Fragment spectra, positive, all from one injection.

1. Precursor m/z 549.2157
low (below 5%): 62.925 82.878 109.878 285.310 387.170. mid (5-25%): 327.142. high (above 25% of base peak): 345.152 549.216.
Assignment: Ion formula probably C22H38NaO14+. Eluted at 3.8 min.
Peaks: 327.142 C14H24NaO7+; 345.152 C14H26NaO8+; 549.216 C22H38NaO14+ precursor

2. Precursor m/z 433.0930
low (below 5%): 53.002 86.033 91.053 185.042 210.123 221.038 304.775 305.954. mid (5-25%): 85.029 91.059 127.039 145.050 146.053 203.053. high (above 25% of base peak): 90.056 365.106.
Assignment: Small ions: 145.050 C6H9O4+, 127.039 C6H7O3+, 90.056 C3H8NO2+. Eluted at 1.9 min.

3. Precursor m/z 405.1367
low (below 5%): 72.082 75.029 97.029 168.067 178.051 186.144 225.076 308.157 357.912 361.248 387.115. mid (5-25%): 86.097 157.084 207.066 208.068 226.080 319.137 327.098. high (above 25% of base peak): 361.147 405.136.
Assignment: Losses from the precursor: CO2 to 361.147, C3H2O3 to 319.137. Eluted at 3.7 min.

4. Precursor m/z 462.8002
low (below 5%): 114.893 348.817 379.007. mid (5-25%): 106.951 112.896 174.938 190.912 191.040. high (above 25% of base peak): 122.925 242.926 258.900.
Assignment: Reads as inorganic or metal-containing ion. Eluted at 1.8 min.

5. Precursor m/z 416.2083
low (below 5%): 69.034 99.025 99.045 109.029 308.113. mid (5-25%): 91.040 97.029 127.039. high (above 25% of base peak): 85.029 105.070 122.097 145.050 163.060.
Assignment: Small ions: 163.060 C6H11O5+, 145.050 C6H9O4+, 127.039 C6H7O3+, 122.097 C8H12N+, 105.070 C8H9+, 97.029 C5H5O2+, 85.029 C4H5O2+. Often a marker: 163.060 (hexose oxonium); isomers are possible. Eluted at 3.0 min.

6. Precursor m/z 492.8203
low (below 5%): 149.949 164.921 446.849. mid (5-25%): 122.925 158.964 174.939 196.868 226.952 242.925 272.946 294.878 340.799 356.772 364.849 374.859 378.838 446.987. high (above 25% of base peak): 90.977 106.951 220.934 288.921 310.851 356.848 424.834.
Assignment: Reads as inorganic or metal-containing ion. Eluted at 1.8 min.

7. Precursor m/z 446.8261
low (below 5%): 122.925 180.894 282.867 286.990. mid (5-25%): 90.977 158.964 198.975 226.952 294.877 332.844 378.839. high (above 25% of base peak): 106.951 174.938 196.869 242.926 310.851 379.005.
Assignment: Reads as inorganic or metal-containing ion. Eluted at 1.8 min.

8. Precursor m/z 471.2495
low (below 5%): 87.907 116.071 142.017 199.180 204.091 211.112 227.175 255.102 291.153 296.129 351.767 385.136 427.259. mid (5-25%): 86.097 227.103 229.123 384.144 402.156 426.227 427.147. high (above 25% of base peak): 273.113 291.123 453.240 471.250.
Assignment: Ion formula probably C26H35N2O6+. Eluted at 3.7 min.
Peaks: 86.097 C5H12N+; 116.071 C5H10NO2+; 211.112 C15H15O+; 227.103 C10H15N2O4+; 227.175 C12H23N2O2+; 229.123 C15H17O2+; 255.102 C16H15O3+; 273.113 C16H17O4+; 291.123 C16H19O5+; 296.129 C18H18NO3+; 384.144 C21H22NO6+ (loss of C5H13N); 426.227 C25H32NO5+ (loss of CH3NO); 427.259 C25H35N2O4+ (loss of CO2); 453.240 C26H33N2O5+ (loss of H2O); 471.250 C26H35N2O6+ precursor

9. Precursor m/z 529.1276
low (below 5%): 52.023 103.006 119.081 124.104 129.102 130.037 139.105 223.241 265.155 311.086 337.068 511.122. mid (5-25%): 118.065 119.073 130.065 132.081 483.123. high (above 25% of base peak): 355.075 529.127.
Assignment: Losses from the precursor: CH2O2 to 483.123. Small ions: 132.081 C9H10N+, 130.065 C9H8N+, 118.065 C8H8N+. Formula candidates: C25H25N2O9S+ (76% of fragment height); C19H26N2NaO14+ (76% of fragment height). Eluted at 3.4 min.

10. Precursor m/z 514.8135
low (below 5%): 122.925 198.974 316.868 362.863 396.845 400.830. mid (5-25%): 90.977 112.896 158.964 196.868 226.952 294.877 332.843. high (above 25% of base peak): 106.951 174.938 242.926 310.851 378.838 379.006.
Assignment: Reads as inorganic or metal-containing ion. Eluted at 1.8 min.

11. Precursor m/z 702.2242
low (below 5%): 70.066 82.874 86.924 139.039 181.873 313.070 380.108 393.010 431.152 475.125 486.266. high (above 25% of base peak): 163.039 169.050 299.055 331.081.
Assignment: Ion formula probably C30H40NO18+. Eluted at 4.0 min.
Peaks: 163.039 C9H7O3+; 169.050 C8H9O4+; 299.055 C16H11O6+; 331.081 C17H15O7+

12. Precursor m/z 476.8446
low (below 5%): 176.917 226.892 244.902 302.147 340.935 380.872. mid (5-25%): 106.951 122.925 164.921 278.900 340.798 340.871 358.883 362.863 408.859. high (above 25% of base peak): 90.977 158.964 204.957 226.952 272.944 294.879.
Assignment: Reads as inorganic or metal-containing ion. Eluted at 1.8 min.

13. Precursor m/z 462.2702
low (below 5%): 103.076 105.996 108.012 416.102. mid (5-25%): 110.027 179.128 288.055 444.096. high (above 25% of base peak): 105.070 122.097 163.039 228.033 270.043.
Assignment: Small ions: 122.097 C8H12N+, 105.070 C8H9+. Eluted at 3.0 min.

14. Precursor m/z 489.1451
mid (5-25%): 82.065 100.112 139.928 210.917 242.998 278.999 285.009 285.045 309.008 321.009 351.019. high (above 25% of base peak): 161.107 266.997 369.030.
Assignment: Small ions: 161.107 C10H13N2+, 100.112 C6H14N+. Eluted at 2.3 min.

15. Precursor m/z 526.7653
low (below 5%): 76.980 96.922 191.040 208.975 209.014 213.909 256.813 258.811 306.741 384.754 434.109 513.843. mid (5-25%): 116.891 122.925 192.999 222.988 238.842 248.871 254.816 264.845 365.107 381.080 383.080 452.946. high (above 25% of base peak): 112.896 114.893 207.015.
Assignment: Reads as inorganic or metal-containing ion. Eluted at 1.9 min.

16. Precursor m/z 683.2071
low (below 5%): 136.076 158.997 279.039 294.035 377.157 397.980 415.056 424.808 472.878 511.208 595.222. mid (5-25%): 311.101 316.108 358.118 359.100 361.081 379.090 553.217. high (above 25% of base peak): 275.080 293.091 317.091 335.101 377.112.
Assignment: Ion formula probably C29H38NaO17+. What was isolated is the M+2 isotope of that ion. Eluted at 4.2 min.

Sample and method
Study organism: Viridiplantae
MS platform: Orbitrap Fusion
Study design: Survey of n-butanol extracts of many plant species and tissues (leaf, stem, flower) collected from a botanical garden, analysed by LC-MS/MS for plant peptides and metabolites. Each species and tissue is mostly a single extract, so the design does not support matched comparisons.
Setting: botanical garden, adult live plants
Project: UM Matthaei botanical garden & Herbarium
